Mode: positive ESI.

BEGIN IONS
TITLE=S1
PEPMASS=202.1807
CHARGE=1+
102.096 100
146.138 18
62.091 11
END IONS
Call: The ion is C11H24NO2+. Much of the strong signal is not assigned to this ion. It comes off at 2.7 min.

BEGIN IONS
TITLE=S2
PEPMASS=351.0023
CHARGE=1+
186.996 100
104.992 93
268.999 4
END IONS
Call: Probably not a sample metabolite as such: salt cluster ion, C8H12O8Na5+. It comes off at 2.5 min.

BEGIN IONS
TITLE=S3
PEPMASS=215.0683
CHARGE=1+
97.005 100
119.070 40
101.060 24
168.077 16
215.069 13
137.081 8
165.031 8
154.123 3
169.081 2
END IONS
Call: Tentative composition C6H16O6P+. Class: Organic phosphonic acids and derivatives. It comes off at 2.3 min.

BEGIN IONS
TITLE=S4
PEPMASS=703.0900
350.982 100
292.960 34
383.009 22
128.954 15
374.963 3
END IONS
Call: Ranked ion formulas (unconfirmed): C21H29N4O19P2+ 0.28. It comes off at 2.7 min.

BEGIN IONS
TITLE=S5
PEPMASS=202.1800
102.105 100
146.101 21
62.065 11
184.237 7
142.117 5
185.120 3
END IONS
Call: Ranked ion formulas (unconfirmed): C11H24NO2+ 0.16. It comes off at 3.2 min.

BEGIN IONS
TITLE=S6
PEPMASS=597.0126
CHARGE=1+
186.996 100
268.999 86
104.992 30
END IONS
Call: Probably not a sample metabolite as such: salt cluster ion, C14H21O14Na8+. It comes off at 2.6 min.

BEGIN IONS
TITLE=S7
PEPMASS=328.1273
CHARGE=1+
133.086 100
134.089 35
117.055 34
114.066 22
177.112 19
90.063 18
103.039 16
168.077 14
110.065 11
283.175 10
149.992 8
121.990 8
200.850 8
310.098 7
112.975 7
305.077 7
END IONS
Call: Fragments with one fitting formula: 117.055 C5H9O3+, 103.039 C4H7O3+. It comes off at 2.3 min.

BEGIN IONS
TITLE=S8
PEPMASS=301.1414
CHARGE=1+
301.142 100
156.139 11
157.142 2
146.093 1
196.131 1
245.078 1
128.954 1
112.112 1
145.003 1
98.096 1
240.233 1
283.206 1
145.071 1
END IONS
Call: Tentative composition C16H22NaO4+. This scan alone may not settle the call. It comes off at 2.9 min.

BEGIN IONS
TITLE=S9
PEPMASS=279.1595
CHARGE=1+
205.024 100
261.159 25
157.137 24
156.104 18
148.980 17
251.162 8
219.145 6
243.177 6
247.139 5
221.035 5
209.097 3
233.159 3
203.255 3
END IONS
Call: Tentative composition C16H23O4+. This scan alone may not settle the call. Much of the strong signal is not assigned to this ion. It comes off at 3.0 min.

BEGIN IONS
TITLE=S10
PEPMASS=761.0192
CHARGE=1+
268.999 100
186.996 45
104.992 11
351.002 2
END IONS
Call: Probably not a sample metabolite as such: salt cluster ion, C18H27O18Na10+. It comes off at 2.7 min.

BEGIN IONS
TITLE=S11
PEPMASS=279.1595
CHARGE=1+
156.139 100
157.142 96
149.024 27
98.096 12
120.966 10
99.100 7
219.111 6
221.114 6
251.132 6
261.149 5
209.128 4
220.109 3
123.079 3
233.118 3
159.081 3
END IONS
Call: The ion is C16H23O4+. This scan alone may not settle the call. It comes off at 2.9 min.

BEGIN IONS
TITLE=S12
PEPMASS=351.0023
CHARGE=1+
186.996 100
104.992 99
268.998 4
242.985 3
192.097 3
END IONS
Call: Probably not a sample metabolite as such: salt cluster ion, C8H12O8Na5+. It comes off at 2.7 min.

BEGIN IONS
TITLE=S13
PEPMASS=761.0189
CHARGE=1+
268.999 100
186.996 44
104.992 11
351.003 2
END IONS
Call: Probably not a sample metabolite as such: salt cluster ion, C18H27O18Na10+. It comes off at 2.5 min.

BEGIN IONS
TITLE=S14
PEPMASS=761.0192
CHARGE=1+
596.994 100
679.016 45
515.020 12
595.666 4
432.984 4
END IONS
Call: Probably not a sample metabolite as such: salt cluster ion, C18H27O18Na10+. This scan alone may not settle the call. It comes off at 2.7 min.

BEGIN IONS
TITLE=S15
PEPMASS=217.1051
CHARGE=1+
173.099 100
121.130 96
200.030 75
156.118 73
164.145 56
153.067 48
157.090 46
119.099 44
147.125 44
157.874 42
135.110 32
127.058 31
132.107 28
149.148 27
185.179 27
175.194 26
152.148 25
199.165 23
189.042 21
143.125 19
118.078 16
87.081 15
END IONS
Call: Not annotated. It comes off at 2.5 min.

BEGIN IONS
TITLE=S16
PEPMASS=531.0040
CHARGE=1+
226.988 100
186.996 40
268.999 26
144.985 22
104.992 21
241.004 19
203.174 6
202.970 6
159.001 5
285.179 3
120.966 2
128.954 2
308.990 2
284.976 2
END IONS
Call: Likely inorganic or metal-containing ion. This scan alone may not settle the call. It comes off at 2.8 min.

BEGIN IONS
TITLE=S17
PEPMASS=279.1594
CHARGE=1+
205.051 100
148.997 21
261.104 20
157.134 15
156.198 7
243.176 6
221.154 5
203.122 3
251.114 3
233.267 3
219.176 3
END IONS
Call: The ion is C16H23O4+. This scan alone may not settle the call. Much of the strong signal is not assigned to this ion. It comes off at 3.1 min.

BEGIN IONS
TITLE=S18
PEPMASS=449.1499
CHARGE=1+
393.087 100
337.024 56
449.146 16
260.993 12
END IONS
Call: Mass differences fit C4H8 to 393.087. Ranked ion formulas (unconfirmed): C20H25N4O6S+ 0.22. It comes off at 3.2 min.

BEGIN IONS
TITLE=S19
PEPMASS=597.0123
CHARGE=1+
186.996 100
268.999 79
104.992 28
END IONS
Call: Probably not a sample metabolite as such: salt cluster ion, C14H21O14Na8+. It comes off at 2.8 min.

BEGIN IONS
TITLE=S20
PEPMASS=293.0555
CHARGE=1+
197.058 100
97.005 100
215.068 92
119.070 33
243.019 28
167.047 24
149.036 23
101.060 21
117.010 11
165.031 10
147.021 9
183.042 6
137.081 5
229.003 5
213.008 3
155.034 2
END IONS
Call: Fragments with one fitting formula: 119.070 C5H11O3+. Ranked ion formulas (unconfirmed): C7H19O8P2+ 0.09. It comes off at 2.3 min.

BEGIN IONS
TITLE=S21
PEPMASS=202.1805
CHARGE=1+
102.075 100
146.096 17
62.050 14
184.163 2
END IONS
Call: The ion is C11H24NO2+. Much of the strong signal is not assigned to this ion. It comes off at 2.8 min.

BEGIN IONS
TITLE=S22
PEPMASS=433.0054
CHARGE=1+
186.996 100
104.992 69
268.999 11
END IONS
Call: Probably not a sample metabolite as such: salt cluster ion, C10H15O10Na6+. It comes off at 2.5 min.

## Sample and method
Species: Homo sapiens
Mass spectrometer: LTQ Velos ETD
Sample metadata: clinical group: reference population, no known metabolic disease; method: LC-MS/MS lipidomics, positive mode; material: cerebrospinal fluid
Study: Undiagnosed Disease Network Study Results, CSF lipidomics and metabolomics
